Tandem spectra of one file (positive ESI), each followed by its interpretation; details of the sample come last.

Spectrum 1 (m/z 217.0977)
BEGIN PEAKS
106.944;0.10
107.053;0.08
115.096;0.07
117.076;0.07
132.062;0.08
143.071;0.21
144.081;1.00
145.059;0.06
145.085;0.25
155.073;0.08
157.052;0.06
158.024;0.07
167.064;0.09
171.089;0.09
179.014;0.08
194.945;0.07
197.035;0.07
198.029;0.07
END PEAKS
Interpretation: Likely formula C12H12N2O2 ([M+H]+, ion C12H13N2O2+). (p = 0.84). Eluted at 1.3 min.
Assigned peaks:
m/z 144.081 C10H10N+

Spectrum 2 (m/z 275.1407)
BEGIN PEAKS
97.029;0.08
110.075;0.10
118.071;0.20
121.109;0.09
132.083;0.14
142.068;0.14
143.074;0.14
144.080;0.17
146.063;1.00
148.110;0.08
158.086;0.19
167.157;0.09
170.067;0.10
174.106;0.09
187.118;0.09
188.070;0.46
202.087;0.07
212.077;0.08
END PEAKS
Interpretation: Tentative composition C15H19N2O3+. Much of the strong signal is not assigned to this ion. Eluted at 1.4 min.

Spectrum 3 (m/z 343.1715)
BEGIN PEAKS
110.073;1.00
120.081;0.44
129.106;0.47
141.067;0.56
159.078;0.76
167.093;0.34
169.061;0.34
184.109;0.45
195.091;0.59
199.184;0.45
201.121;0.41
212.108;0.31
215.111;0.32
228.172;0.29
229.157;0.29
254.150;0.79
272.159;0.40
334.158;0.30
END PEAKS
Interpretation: Small ions: 120.081 C8H10N+. Eluted at 2.6 min.

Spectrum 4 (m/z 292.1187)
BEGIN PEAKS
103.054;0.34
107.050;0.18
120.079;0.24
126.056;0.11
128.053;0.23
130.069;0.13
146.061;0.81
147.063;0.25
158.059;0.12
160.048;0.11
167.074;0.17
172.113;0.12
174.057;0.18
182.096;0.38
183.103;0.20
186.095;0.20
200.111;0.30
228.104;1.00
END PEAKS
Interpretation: Tentative composition C15H18NO5+. (p = 0.61). Eluted at 3.0 min.
Assigned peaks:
m/z 228.104 C14H14NO2+
m/z 183.103 C10H15O3+
m/z 182.096 C13H12N+
m/z 172.113 C12H14N+
m/z 158.059 C10H8NO+
m/z 146.061 C9H8NO+
m/z 126.056 C6H8NO2+
m/z 107.050 C7H7O+
m/z 103.054 C8H7+

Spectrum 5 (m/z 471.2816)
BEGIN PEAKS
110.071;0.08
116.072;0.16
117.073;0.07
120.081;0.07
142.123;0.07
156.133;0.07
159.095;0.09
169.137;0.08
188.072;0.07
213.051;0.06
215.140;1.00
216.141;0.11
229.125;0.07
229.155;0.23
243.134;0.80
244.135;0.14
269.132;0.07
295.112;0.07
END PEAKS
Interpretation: Tentative composition C22H39N4O7+. (p = 0.57). Eluted at 3.2 min.
Assigned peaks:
m/z 243.134 C11H19N2O4+
m/z 229.155 C11H21N2O3+
m/z 229.125 C15H17O2+
m/z 215.140 C10H19N2O3+
m/z 213.051 C8H9N2O5+
m/z 188.072 C11H10NO2+
m/z 142.123 C8H16NO+
m/z 120.081 C8H10N+
m/z 116.072 C5H10NO2+
m/z 110.071 C5H8N3+

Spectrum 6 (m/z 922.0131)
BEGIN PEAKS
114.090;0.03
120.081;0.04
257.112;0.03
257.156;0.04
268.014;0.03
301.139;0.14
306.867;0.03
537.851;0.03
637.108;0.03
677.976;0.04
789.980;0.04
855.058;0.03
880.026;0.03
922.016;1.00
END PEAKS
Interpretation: Losses from the precursor: C5H8O4 to 789.980. Small ions: 120.081 C8H10N+. Eluted at 6.4 min.

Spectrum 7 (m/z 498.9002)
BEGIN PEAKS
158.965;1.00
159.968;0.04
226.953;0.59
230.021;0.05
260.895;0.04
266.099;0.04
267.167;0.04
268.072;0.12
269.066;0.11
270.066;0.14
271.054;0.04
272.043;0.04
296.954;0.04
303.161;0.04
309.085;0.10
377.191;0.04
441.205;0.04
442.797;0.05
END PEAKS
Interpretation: Reads as inorganic or metal-containing ion. (p = 0.80). Eluted at 12.2 min.

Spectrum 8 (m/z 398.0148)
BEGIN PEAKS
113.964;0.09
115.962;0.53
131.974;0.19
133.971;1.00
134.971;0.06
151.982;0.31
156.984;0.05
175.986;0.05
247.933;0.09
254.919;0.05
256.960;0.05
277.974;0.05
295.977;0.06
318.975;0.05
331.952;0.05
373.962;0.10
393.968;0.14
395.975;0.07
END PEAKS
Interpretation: Reads as inorganic or metal-containing ion. (p = 0.80). Eluted at 13.0 min.

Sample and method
Organism or sample type: Bacillus subtilis
Instrument: maXis
Study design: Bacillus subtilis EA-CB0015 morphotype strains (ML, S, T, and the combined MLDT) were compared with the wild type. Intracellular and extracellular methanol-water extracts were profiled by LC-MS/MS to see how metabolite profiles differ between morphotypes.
Strain: EA-CB0015
Genotype: morphotype ML
Project: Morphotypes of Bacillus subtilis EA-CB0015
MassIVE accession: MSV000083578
